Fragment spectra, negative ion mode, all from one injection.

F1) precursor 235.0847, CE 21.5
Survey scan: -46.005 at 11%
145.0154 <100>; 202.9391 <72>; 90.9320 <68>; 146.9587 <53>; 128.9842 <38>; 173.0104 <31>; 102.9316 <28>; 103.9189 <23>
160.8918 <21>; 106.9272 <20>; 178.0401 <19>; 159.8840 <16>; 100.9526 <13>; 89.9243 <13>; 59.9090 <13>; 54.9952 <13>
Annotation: Reads as inorganic or metal-containing ion. This scan alone may not settle the call. (p = 0.78). Elutes at 24.1 min.

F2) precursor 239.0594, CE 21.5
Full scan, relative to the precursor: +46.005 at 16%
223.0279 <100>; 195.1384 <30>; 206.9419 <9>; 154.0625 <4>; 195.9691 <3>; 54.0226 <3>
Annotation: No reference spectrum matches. Ranked ion formulas (unconfirmed): C11H12ClN2O2-, score 0.54. If right, neutral C11H13ClN2O2, [M-H]-. Elutes at 24.1 min.

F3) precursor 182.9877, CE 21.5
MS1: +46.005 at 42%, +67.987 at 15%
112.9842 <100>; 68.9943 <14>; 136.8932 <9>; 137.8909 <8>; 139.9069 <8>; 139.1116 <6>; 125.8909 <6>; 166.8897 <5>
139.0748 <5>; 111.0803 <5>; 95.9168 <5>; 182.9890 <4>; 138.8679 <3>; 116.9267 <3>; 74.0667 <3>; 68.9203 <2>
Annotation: Reads as inorganic or metal-containing ion. (p = 0.80). Elutes at 24.1 min.

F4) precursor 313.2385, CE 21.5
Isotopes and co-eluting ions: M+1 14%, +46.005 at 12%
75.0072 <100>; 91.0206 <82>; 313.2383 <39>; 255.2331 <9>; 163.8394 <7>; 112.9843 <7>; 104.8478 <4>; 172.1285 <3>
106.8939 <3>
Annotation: C18H33O4-; most likely C18H34O4 as [M-H]-. No structure assigned. Much of the strong signal is not assigned to this ion. Elutes at 24.1 min.

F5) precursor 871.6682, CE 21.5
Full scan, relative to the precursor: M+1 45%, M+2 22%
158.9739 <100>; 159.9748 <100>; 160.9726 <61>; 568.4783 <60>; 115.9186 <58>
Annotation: Tentative composition C53H91O9-. This scan alone may not settle the call. Much of the strong signal is not assigned to this ion. Elutes at 24.1 min.

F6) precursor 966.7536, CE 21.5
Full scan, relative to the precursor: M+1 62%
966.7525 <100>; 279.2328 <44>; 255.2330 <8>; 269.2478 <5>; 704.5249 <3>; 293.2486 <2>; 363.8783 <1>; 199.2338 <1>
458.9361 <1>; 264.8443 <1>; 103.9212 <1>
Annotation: C56H105NO9P-; most likely C56H106NO9P as [M-H]-. No structure assigned. Class: Glycerophospholipids. (p = 0.96). Elutes at 24.1 min.
Peak formulas, by exact mass: 966.7525 precursor | 704.5249 C38H75NO8P- | 279.2328 C18H31O2- | 269.2478 C17H33O2- | 255.2330 C16H31O2-
Chance of each structure for C56H106NO9P [M-H]-: CCCCCC=CCC=CCCCCCCCC(=O)OC(COC(=O)CCCCCCCCCCCCCCCC)COP(=O)(O)OCCNC(=O)CCCCCCCCCCCCCCC: 21% | CCCCCC=CCC=CCCCCCCCC(=O)OCC(COP(=O)(O)OCCNC(=O)CCCCCCCCCCCCCCC)OC(=O)CCCCCCCCCCCCCCCC: 20% | CCCCCC=CCC=CCCCCCCCC(=O)OC(COC(=O)CCCCCCCCCCCCCCC)COP(=O)(O)OCCNC(=O)CCCCCCCCCCCCCCCC: 4% | none of these: 55%

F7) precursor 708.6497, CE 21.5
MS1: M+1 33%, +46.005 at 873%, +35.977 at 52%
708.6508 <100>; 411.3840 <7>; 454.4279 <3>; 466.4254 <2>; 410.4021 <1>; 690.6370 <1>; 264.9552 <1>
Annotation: Tentative composition C44H86NO5-. This ion alone may not settle the call. (p = 0.63). Elutes at 24.1 min.
Peak formulas, by exact mass: 708.6508 precursor | 466.4254 C29H56NO3- | 411.3840 C26H51O3-

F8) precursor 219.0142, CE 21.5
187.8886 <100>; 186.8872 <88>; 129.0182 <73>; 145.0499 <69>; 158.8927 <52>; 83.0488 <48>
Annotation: Reads as inorganic or metal-containing ion. (p = 0.80) The spectrum may be mixed. Elutes at 24.2 min.

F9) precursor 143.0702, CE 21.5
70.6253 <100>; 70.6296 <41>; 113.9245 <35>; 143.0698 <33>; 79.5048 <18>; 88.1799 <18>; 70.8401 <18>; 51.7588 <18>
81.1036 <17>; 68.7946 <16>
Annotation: Reads as inorganic or metal-containing ion. This scan alone may not settle the call. (p = 0.78) The spectrum may be mixed. Elutes at 24.2 min.

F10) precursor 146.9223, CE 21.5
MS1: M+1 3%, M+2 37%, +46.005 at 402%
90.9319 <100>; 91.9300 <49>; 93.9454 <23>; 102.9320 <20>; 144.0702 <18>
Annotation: Reads as inorganic or metal-containing ion. (p = 0.80). Elutes at 24.2 min.

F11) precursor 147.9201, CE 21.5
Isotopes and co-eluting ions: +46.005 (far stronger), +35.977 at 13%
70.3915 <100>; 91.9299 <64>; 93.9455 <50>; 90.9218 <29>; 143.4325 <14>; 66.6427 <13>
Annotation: Reads as inorganic or metal-containing ion. This scan alone may not settle the call. (p = 0.78). Elutes at 24.2 min.

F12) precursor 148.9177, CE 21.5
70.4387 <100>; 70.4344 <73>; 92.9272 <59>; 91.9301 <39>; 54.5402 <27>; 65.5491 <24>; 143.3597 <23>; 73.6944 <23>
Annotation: Reads as inorganic or metal-containing ion. This scan alone may not settle the call. (p = 0.78) The spectrum may be mixed. Elutes at 24.2 min.

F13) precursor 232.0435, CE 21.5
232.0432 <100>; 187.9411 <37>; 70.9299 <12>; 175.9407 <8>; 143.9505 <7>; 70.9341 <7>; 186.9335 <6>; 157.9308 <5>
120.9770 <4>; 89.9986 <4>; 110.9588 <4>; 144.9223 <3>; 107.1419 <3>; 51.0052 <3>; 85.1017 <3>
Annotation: Reads as inorganic or metal-containing ion. (p = 0.80) The spectrum may be mixed. Elutes at 24.2 min.

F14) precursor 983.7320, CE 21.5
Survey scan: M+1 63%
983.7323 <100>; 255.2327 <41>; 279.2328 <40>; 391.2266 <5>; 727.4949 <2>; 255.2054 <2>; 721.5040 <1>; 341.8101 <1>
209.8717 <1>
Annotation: C56H104O11P-; most likely C56H105O11P as [M-H]-. No structure assigned. Class: Glycerophospholipids. (p = 1.00). Elutes at 24.2 min.
Peak formulas, by exact mass: 983.7323 precursor | 391.2266 C26H31O3- | 279.2328 C18H31O2- | 255.2327 C16H31O2-
Chance of each structure for C56H105O11P [M-H]-: CCCCCC=CCC=CCCCCCCCC(=O)OC(COC(=O)CCCCCCCCCCCCCCC)COP(=O)(O)OCC(CO)OC(=O)CCCCCCCCCCCCCCC: 11% | CCCCCC=CCC=CCCCCCCCC(=O)OCC(COP(=O)(O)OCC(CO)OC(=O)CCCCCCCCCCCCCCC)OC(=O)CCCCCCCCCCCCCCC: 9% | CCCCCC=CCC=CCCCCCCCC(=O)OC(COC(=O)CCCCCCCCCCCCCCC)COP(=O)(O)OCC(O)COC(=O)CCCCCCCCCCCCCCC (in silico): 7% | CCCCCC=CCC=CCCCCCCCC(=O)OC(COC(=O)CCCCCCCCCCCCC)COP(=O)(O)OCC(CO)OC(=O)CCCCCCCCCCCCCCCCC: 3% | none of these: 70%

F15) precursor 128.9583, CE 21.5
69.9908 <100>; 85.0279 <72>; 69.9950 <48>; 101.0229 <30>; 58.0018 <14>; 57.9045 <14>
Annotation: Reads as inorganic or metal-containing ion. This scan alone may not settle the call. (p = 0.78) The spectrum may be mixed. Elutes at 24.2 min.

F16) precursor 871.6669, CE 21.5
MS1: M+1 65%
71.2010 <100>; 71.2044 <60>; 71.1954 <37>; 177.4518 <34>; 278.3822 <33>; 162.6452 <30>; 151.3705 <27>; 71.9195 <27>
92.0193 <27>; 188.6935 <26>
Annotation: Tentative composition C53H91O9-. This scan alone may not settle the call. Much of the strong signal is not assigned to this ion. Elutes at 24.3 min.

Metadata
Sample origin: Solanum lycopersicum
Acquired on: Thermo Q Exactive Plus Orbitrap
Study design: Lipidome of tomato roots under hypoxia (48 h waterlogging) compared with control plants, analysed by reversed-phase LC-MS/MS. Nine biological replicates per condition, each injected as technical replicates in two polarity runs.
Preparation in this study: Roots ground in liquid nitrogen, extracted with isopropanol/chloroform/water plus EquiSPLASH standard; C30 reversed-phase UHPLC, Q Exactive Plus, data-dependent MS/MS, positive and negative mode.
Treatment: hypoxia (48 h waterlogging)
Method: C30 reversed phase, negative mode
Extract: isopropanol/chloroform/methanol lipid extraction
Material: roots
Strain: Moneymaker
Project: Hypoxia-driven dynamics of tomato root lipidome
